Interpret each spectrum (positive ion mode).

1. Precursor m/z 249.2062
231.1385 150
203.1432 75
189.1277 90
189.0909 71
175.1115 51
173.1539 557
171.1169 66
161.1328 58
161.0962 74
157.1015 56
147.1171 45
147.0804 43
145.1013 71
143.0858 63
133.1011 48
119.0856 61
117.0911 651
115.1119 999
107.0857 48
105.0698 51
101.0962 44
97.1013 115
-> Fragments with one fitting formula: 173.1539 C10H21O2+, 117.0911 C6H13O2+, 115.1119 C7H15O+. No formula scored well. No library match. Eluted at 484 s.

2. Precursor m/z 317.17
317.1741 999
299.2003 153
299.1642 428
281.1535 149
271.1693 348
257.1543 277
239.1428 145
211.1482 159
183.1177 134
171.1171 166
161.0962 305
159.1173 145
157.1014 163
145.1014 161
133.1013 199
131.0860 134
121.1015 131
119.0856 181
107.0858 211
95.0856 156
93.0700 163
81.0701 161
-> Fragments with one fitting formula: 171.1171 C13H15+, 159.1173 C12H15+, 157.1014 C12H13+, 145.1014 C11H13+, 133.1013 C10H13+, 131.0860 C10H11+, 121.1015 C9H13+, 119.0856 C9H11+, 107.0858 C8H11+, 95.0856 C7H11+, 93.0700 C7H9+, 81.0701 C6H9+. No formula scored well. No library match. Eluted at 495 s.

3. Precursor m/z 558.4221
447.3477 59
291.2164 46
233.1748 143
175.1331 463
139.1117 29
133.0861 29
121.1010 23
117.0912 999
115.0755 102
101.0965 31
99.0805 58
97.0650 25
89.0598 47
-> Fragments with one fitting formula: 117.0912 C6H13O2+, 115.0755 C6H11O2+, 99.0805 C6H11O+. No formula scored well. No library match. Eluted at 505 s.

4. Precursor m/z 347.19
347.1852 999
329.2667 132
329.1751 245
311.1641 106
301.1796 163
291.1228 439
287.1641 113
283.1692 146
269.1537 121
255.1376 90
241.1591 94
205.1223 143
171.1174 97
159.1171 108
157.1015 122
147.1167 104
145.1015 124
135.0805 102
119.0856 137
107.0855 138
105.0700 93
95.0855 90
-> Fragments with one fitting formula: 171.1174 C13H15+, 159.1171 C12H15+, 157.1015 C12H13+, 147.1167 C11H15+, 145.1015 C11H13+, 135.0805 C9H11O+, 119.0856 C9H11+, 107.0855 C8H11+, 105.0700 C8H9+, 95.0855 C7H11+. No formula scored well. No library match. Eluted at 482 s.

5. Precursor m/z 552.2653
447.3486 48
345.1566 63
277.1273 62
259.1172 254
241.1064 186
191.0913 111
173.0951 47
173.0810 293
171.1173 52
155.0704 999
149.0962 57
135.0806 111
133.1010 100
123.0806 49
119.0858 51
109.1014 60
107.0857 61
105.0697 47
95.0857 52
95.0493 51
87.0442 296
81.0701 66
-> Fragments with one fitting formula: 173.0810 C8H13O4+, 171.1173 C13H15+, 155.0704 C8H11O3+, 149.0962 C10H13O+, 135.0806 C9H11O+, 133.1010 C10H13+, 119.0858 C9H11+, 109.1014 C8H13+, 107.0857 C8H11+, 95.0857 C7H11+, 95.0493 C6H7O+, 87.0442 C4H7O2+, 81.0701 C6H9+. No formula scored well. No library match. Eluted at 486 s.

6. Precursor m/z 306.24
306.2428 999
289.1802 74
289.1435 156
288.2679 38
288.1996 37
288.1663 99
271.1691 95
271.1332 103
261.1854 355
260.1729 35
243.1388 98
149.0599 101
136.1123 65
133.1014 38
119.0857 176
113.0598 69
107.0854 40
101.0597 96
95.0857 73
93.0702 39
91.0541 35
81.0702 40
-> Fragments with one fitting formula: 113.0598 C6H9O2+, 101.0597 C5H9O2+, 95.0857 C7H11+, 93.0702 C7H9+, 91.0541 C7H7+, 81.0702 C6H9+. No formula scored well. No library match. Eluted at 503 s.

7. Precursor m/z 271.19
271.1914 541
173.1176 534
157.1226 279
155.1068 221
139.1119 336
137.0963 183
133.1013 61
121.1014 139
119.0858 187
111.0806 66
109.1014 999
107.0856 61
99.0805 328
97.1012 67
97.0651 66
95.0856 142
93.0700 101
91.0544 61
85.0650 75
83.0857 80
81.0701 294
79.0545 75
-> Fragments with one fitting formula: 173.1176 C9H17O3+, 157.1226 C9H17O2+, 155.1068 C9H15O2+, 139.1119 C9H15O+, 137.0963 C9H13O+, 121.1014 C9H13+, 111.0806 C7H11O+, 109.1014 C8H13+, 107.0856 C8H11+, 99.0805 C6H11O+, 97.1012 C7H13+, 97.0651 C6H9O+, 95.0856 C7H11+, 93.0700 C7H9+, 85.0650 C5H9O+, 83.0857 C6H11+, 81.0701 C6H9+, 79.0545 C6H7+. No formula scored well. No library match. Eluted at 496 s.

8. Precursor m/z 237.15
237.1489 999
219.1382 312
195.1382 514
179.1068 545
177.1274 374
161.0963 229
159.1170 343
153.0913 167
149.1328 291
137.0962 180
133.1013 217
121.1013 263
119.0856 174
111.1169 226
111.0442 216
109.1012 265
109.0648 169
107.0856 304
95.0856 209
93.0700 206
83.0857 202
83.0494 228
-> Fragments with one fitting formula: 159.1170 C12H15+, 153.0913 C9H13O2+, 149.1328 C11H17+, 137.0962 C9H13O+, 133.1013 C10H13+, 121.1013 C9H13+, 119.0856 C9H11+, 111.1169 C8H15+, 111.0442 C6H7O2+, 109.1012 C8H13+, 109.0648 C7H9O+, 107.0856 C8H11+, 95.0856 C7H11+, 93.0700 C7H9+, 83.0857 C6H11+, 83.0494 C5H7O+. No formula scored well. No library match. Eluted at 495 s.

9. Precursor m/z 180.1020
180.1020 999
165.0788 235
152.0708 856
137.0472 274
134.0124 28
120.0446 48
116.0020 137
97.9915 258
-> Fragments with one fitting formula: 152.0708 C8H10NO2+. No formula scored well. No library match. Eluted at 488 s.

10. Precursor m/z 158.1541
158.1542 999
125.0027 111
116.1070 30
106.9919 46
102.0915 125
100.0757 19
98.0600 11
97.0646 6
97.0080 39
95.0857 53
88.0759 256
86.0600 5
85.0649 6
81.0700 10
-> Fragments with one fitting formula: 116.1070 C6H14NO+, 102.0915 C5H12NO+, 100.0757 C5H10NO+, 88.0759 C4H10NO+. No formula scored well. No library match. Eluted at 481 s.

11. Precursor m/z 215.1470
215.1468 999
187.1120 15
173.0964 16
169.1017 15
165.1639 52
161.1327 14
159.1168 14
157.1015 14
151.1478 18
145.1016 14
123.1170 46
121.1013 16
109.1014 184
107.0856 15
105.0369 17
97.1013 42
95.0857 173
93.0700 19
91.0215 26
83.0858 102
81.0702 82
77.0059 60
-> Fragments with one fitting formula: 165.1639 C12H21+, 151.1478 C11H19+, 123.1170 C9H15+, 109.1014 C8H13+, 97.1013 C7H13+, 95.0857 C7H11+, 83.0858 C6H11+, 81.0702 C6H9+. No formula scored well. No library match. Eluted at 493 s.

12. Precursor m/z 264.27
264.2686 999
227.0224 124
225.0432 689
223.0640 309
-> Likely siloxane background ion. Confidence 0.95. Eluted at 487 s.

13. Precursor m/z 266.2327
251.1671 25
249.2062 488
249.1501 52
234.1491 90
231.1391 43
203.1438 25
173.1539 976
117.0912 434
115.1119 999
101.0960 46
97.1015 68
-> No formula scored well. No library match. Eluted at 484 s.

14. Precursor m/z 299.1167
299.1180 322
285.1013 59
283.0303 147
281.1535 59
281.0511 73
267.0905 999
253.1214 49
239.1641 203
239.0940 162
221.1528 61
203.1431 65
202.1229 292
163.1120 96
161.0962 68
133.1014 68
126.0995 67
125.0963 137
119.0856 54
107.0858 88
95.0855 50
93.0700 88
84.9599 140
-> Fragments with one fitting formula: 163.1120 C11H15O+, 133.1014 C10H13+, 125.0963 C8H13O+, 119.0856 C9H11+, 107.0858 C8H11+, 95.0855 C7H11+, 93.0700 C7H9+. No formula scored well. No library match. Eluted at 476 s.

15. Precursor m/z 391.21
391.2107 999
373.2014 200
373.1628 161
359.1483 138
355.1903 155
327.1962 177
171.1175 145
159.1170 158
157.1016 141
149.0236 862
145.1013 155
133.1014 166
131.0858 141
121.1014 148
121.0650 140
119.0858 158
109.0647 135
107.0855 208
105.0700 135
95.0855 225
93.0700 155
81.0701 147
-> Fragments with one fitting formula: 171.1175 C13H15+, 159.1170 C12H15+, 157.1016 C12H13+, 145.1013 C11H13+, 133.1014 C10H13+, 131.0858 C10H11+, 121.1014 C9H13+, 121.0650 C8H9O+, 119.0858 C9H11+, 109.0647 C7H9O+, 107.0855 C8H11+, 105.0700 C8H9+, 95.0855 C7H11+, 93.0700 C7H9+, 81.0701 C6H9+. No formula scored well. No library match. Eluted at 499 s.

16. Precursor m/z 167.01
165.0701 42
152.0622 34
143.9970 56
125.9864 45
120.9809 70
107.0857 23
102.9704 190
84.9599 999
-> Likely calcium adduct ion: CaC3H8N2O2Na+. Confidence 0.86. Eluted at 502 s.

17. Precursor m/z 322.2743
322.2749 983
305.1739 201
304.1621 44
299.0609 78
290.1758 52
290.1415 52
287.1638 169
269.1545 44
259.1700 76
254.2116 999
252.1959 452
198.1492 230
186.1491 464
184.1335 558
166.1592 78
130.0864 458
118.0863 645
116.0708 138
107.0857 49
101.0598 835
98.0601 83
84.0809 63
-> Fragments with one fitting formula: 166.1592 C11H20N+, 130.0864 C6H12NO2+, 118.0863 C5H12NO2+, 116.0708 C5H10NO2+, 101.0598 C5H9O2+, 98.0601 C5H8NO+, 84.0809 C5H10N+. No formula scored well. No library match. Eluted at 478 s.

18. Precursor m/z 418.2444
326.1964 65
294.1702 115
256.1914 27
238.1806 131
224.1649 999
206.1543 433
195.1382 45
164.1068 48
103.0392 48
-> No formula scored well. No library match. Eluted at 473 s.

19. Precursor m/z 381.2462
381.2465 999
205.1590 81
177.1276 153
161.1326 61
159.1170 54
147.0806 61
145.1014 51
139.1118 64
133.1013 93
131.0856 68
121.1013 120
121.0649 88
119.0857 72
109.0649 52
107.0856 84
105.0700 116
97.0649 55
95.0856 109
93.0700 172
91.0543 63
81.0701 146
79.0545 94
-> Fragments with one fitting formula: 161.1326 C12H17+, 159.1170 C12H15+, 145.1014 C11H13+, 139.1118 C9H15O+, 133.1013 C10H13+, 131.0856 C10H11+, 121.1013 C9H13+, 121.0649 C8H9O+, 119.0857 C9H11+, 109.0649 C7H9O+, 107.0856 C8H11+, 105.0700 C8H9+, 97.0649 C6H9O+, 95.0856 C7H11+, 93.0700 C7H9+, 91.0543 C7H7+, 81.0701 C6H9+, 79.0545 C6H7+. No formula scored well. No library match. Eluted at 488 s.

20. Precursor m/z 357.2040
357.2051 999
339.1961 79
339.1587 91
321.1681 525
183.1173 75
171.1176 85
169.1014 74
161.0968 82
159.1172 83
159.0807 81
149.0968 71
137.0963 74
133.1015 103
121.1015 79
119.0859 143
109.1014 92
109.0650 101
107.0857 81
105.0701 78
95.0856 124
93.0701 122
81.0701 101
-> Fragments with one fitting formula: 171.1176 C13H15+, 159.1172 C12H15+, 149.0968 C10H13O+, 137.0963 C9H13O+, 133.1015 C10H13+, 121.1015 C9H13+, 119.0859 C9H11+, 109.1014 C8H13+, 109.0650 C7H9O+, 107.0857 C8H11+, 105.0701 C8H9+, 95.0856 C7H11+, 93.0701 C7H9+, 81.0701 C6H9+. No formula scored well. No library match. Eluted at 485 s.

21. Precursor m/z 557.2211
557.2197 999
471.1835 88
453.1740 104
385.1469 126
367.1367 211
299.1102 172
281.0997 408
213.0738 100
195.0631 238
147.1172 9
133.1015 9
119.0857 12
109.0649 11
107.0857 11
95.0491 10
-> No formula scored well. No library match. Eluted at 485 s.

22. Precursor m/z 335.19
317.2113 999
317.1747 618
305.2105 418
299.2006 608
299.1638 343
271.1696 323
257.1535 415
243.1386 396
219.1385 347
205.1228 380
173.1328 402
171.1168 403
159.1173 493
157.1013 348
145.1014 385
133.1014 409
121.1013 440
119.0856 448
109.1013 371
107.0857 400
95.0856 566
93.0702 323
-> Likely calcium adduct ion: CaC18H31O3+. Confidence 0.56. Eluted at 480 s.

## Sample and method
Source given for the study: environmental samples
MS platform: Q Exactive
Study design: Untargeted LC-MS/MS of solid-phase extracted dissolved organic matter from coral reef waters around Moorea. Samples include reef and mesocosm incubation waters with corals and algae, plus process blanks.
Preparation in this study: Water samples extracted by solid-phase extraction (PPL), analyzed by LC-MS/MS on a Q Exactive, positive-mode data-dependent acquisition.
Setting: coral reef, Moorea
Extract: solid-phase extraction (PPL)
Material: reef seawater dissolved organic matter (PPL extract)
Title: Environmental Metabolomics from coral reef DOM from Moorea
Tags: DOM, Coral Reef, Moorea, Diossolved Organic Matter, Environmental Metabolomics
